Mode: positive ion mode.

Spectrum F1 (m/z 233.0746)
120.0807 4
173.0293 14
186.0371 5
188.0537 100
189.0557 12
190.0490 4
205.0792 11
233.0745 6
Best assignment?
[M+H]+ of C12H12N2OS; best candidate, uncertain: N-[2-phenyl-1-(1,3-thiazol-2-yl)ethyl]formamide, O=CNC(Cc1ccccc1)c1nccs1. Estimated probability 0.64. Observed at 2.9 min.
Ranked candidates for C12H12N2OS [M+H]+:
  N-[2-phenyl-1-(1,3-thiazol-2-yl)ethyl]formamide, O=CNC(Cc1ccccc1)c1nccs1, p=64%
  none of these, p=36%
Fragment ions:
  233.0745: C12H13N2OS+ (precursor)
  205.0792: C11H13N2S+
  188.0537: C11H10NS+
  186.0371: C11H8NS+
  173.0293: C10H7NS+•
  120.0807: C8H10N+

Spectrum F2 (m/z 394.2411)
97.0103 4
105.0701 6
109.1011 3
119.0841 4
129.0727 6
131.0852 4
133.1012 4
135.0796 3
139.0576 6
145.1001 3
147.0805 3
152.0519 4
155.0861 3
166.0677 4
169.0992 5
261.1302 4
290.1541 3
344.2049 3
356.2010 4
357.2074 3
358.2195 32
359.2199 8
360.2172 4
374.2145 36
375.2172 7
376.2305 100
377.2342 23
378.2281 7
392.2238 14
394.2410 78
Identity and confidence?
Neutral losses: H2O to 376.2305, 2 H2O to 358.2195. Candidate ion formulas, none certain: C22H36NO3S+ (67% of fragment height). If C22H36NO3S+: fragment formulas: 376.2305 C22H34NO2S+, 358.2195 C22H32NOS+, 152.0519 C8H10NS+, 139.0576 C8H11S+, 131.0852 C10H11+, 129.0727 C7H13S+, 105.0701 C8H9+, 97.0103 C5H5S+. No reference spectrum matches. Observed at 2.9 min.

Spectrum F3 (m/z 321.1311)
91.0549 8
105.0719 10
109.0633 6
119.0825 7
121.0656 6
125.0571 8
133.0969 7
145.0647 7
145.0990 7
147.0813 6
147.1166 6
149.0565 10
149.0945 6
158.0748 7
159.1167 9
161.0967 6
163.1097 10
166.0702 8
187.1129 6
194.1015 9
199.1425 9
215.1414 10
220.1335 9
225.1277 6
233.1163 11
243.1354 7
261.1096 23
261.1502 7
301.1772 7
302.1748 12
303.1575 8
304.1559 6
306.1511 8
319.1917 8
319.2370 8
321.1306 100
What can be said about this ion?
Best ion formula, uncertain: C15H22NaO6+. Estimated probability 0.86. Observed at 2.9 min.
Fragment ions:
  321.1306: C15H22NaO6+ (precursor)
  261.1096: C13H18NaO4+
  243.1354: C14H20NaO2+
  233.1163: C14H17O3+
  215.1414: C13H20NaO+
  163.1097: C9H16NaO+
  161.0967: C11H13O+
  159.1167: C12H15+
  149.0945: C8H14NaO+
  149.0565: C7H10NaO2+
  147.1166: C11H15+
  147.0813: C10H11O+
  145.0647: C10H9O+
  125.0571: C5H10NaO2+
  121.0656: C8H9O+
  109.0633: C5H10NaO+
  91.0549: C7H7+

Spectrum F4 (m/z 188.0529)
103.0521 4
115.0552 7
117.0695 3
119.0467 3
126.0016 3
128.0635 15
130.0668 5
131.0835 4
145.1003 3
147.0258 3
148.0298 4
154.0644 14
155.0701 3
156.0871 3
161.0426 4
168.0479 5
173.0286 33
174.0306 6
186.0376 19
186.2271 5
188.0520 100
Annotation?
The ion is C11H10NS+. May be an in-source fragment. Observed at 2.9 min.

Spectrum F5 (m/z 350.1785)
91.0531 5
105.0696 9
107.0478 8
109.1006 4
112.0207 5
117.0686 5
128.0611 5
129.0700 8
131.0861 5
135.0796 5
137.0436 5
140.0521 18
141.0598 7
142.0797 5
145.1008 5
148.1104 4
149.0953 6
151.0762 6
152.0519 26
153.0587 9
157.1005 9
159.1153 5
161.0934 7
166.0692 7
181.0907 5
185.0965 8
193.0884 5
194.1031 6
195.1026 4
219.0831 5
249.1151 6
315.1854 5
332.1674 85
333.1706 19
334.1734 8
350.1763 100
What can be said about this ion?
Likely formula C19H27NO3S ([M+H]+, ion C19H28NO3S+). Estimated probability 0.71. Observed at 2.9 min.
Fragment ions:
  350.1763: C19H28NO3S+ (precursor)
  332.1674: C19H26NO2S+
  219.0831: C13H15OS+
  195.1026: C11H15O3+
  193.0884: C8H17O3S+
  185.0965: C13H13O+
  166.0692: C9H12NS+
  157.1005: C12H13+
  153.0587: C5H13O3S+
  152.0519: C8H10NS+
  151.0762: C9H11O2+
  149.0953: C10H13O+
  140.0521: C7H10NS+
  135.0796: C9H11O+
  131.0861: C10H11+
  129.0700: C10H9+
  112.0207: C5H6NS+
  109.1006: C8H13+
  105.0696: C8H9+
  91.0531: C7H7+

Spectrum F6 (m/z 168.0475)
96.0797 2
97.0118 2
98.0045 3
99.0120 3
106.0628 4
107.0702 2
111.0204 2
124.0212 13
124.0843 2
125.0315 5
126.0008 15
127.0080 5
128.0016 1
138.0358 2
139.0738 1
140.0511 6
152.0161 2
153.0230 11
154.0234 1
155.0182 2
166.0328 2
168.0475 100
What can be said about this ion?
Best ion formula, uncertain: C8H10NOS+. This spectrum alone may not be enough to confirm it. Observed at 3.0 min.

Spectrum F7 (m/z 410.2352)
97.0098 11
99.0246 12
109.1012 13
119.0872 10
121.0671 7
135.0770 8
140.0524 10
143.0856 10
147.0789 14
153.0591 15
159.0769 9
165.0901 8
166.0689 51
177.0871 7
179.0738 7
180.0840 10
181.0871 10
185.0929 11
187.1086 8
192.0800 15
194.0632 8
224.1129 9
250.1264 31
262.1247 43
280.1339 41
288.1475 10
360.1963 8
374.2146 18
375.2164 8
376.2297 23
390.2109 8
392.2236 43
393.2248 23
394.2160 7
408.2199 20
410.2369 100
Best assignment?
Best ion formula, uncertain: C22H36NO4S+. A better scan would help confirm this. Estimated probability 0.67. Observed at 3.0 min.
Fragment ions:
  410.2369: C22H36NO4S+ (precursor)
  394.2160: C22H34O4S+•
  392.2236: C22H34NO3S+
  374.2146: C22H32NO2S+
  262.1247: C15H20NOS+
  250.1264: C14H20NOS+
  194.0632: C10H12NOS+
  192.0800: C14H10N+
  181.0871: C10H13O3+
  180.0840: C10H14NS+
  179.0738: C7H15O3S+
  166.0689: C9H12NS+
  165.0901: C10H13O2+
  143.0856: C11H11+
  140.0524: C7H10NS+
  121.0671: C5H13OS+
  109.1012: C8H13+
  97.0098: C5H5S+

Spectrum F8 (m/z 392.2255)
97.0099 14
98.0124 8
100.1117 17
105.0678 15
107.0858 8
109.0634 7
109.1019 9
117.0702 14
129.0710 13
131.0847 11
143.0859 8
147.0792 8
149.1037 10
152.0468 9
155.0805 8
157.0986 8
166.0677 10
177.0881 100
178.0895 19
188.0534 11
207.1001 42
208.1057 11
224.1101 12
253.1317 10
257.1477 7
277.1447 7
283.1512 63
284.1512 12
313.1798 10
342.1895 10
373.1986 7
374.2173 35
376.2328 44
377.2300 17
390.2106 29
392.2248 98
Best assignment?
Best ion formula, uncertain: C22H34NO3S+. A better scan would help confirm this. Observed at 3.0 min.

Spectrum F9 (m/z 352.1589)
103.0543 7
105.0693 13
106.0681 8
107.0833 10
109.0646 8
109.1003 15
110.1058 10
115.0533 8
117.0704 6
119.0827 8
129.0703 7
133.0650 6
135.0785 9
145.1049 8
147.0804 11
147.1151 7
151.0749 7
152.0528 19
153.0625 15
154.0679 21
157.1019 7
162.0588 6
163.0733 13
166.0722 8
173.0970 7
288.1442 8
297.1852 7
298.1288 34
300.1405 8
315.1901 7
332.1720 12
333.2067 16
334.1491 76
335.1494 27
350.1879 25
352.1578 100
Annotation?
Neutral losses: H2O to 334.1491. Small ions: 157.1019 C12H13+, 129.0703 C10H9+, 117.0704 C9H9+, 105.0693 C8H9+, 103.0543 C8H7+. Formula: undetermined. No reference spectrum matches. Observed at 3.0 min.

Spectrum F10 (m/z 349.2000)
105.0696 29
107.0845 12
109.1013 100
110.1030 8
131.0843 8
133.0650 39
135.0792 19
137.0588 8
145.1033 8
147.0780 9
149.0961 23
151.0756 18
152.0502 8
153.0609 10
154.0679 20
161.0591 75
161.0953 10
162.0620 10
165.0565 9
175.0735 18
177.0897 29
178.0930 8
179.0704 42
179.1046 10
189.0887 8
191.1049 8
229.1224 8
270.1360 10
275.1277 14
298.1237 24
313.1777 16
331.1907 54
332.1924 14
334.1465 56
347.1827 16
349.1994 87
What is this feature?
Likely formula C20H28O5 ([M+H]+, ion C20H29O5+). Estimated probability 0.81. Observed at 3.1 min.
Fragment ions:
  349.1994: C20H29O5+ (precursor)
  331.1907: C20H27O4+
  313.1777: C20H25O3+
  275.1277: C16H19O4+
  229.1224: C15H17O2+
  179.0704: C10H11O3+
  161.0953: C11H13O+
  161.0591: C10H9O2+
  151.0756: C9H11O2+
  149.0961: C10H13O+
  137.0588: C8H9O2+
  133.0650: C9H9O+
  109.1013: C8H13+
  107.0845: C8H11+
  105.0696: C8H9+

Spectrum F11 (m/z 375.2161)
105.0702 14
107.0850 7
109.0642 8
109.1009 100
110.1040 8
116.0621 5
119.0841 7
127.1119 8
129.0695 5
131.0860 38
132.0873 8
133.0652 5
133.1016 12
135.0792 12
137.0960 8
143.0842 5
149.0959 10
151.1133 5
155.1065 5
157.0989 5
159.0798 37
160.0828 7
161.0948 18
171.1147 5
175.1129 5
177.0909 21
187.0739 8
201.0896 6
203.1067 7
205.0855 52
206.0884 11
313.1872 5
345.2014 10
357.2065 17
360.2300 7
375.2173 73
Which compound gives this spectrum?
Likely formula C22H30O5 ([M+H]+, ion C22H31O5+). Estimated probability 0.86. Observed at 3.1 min.
Fragment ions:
  375.2173: C22H31O5+ (precursor)
  357.2065: C22H29O4+
  205.0855: C12H13O3+
  203.1067: C13H15O2+
  201.0896: C13H13O2+
  177.0909: C11H13O2+
  159.0798: C11H11O+
  155.1065: C9H15O2+
  149.0959: C10H13O+
  137.0960: C9H13O+
  133.0652: C9H9O+
  131.0860: C10H11+
  129.0695: C10H9+
  127.1119: C8H15O+
  109.1009: C8H13+
  109.0642: C7H9O+
  107.0850: C8H11+
  105.0702: C8H9+

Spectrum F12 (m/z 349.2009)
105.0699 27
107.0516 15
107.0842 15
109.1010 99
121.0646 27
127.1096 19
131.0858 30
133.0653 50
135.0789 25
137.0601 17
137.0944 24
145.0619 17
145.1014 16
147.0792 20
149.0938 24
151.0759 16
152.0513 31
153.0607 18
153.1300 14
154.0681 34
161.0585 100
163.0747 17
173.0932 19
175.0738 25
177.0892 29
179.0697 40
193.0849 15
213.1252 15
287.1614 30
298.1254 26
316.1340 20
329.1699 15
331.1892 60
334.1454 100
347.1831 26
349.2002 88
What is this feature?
Likely formula C20H28O5 ([M+H]+, ion C20H29O5+). Observed at 3.1 min.

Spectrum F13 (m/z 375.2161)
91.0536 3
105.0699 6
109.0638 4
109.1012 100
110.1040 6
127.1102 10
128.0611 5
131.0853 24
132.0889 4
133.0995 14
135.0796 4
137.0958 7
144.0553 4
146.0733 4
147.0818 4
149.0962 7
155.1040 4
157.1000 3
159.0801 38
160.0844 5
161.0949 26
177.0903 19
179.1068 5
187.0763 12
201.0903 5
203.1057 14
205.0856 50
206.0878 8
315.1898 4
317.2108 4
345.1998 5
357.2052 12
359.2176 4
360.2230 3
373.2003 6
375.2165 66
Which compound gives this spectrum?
Likely formula C22H30O5 ([M+H]+, ion C22H31O5+). Estimated probability 0.86. Observed at 3.2 min.
Fragment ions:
  375.2165: C22H31O5+ (precursor)
  357.2052: C22H29O4+
  317.2108: C20H29O3+
  205.0856: C12H13O3+
  203.1057: C13H15O2+
  201.0903: C13H13O2+
  187.0763: C12H11O2+
  179.1068: C11H15O2+
  177.0903: C11H13O2+
  161.0949: C11H13O+
  159.0801: C11H11O+
  149.0962: C10H13O+
  137.0958: C9H13O+
  131.0853: C10H11+
  109.1012: C8H13+
  105.0699: C8H9+

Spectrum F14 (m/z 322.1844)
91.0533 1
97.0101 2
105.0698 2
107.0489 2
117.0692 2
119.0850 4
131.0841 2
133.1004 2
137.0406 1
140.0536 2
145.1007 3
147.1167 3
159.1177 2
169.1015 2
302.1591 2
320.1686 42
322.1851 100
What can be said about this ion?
Best ion formula, uncertain: C18H28NO2S+. Observed at 3.2 min.

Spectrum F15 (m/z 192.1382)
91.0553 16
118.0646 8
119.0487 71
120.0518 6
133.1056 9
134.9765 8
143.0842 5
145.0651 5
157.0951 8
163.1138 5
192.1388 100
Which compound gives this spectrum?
Likely DEET, CCN(CC)C(=O)c1cccc(C)c1 (C12H17NO, [M+H]+). Class: Benzene and substituted derivatives. A better scan would help confirm this. Estimated probability 0.84. Observed at 3.2 min.
Ranked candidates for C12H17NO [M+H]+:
  DEET, CCN(CC)C(=O)c1cccc(C)c1, p=84%
  none of these, p=16%
Fragment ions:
  192.1388: C12H18NO+ (precursor)
  119.0487: C8H7O+
  118.0646: C8H8N+
  91.0553: C7H7+

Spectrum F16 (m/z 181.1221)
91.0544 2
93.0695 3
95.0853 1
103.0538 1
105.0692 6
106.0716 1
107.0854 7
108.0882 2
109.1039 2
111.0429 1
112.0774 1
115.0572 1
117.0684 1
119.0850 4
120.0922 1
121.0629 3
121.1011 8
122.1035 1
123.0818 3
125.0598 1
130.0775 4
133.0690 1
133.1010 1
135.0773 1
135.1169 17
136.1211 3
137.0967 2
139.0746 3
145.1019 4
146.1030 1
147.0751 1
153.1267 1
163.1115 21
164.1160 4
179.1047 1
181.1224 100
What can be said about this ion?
[M+H]+ of C11H16O2; best candidate, uncertain: Dihydroactinidiolide, CC1(C)CCCC2(C)OC(=O)C=C12. A better scan would help confirm this. Estimated probability 0.69. Observed at 3.2 min.
Ranked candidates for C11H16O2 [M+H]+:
  Dihydroactinidiolide, CC1(C)CCCC2(C)OC(=O)C=C12, p=69%
  3,6,6-trimethyl-4,5,7,7a-tetrahydro-1-benzofuran-2-one, CC1=C2CCC(C)(C)CC2OC1=O, p=6%
  3,4-dimethyl-1-oxaspiro[4.5]dec-3-en-2-one, CC1=C(C)C2(CCCCC2)OC1=O, p=4%
  none of these, p=21%
Fragment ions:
  181.1224: C11H17O2+ (precursor)
  163.1115: C11H15O+
  153.1267: C10H17O+
  139.0746: C8H11O2+
  137.0967: C9H13O+
  135.1169: C10H15+
  130.0775: C10H10+•
  125.0598: C7H9O2+
  121.1011: C9H13+
  119.0850: C9H11+
  111.0429: C6H7O2+
  107.0854: C8H11+
  105.0692: C8H9+
  103.0538: C8H7+
  95.0853: C7H11+
  93.0695: C7H9+
  91.0544: C7H7+

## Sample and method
Organism: Cyanobacteria
Mass spectrometer: maXis
Title: Cyanobacteria Plate 32 33 34
Tags: cyanobacterial extracts
Accession: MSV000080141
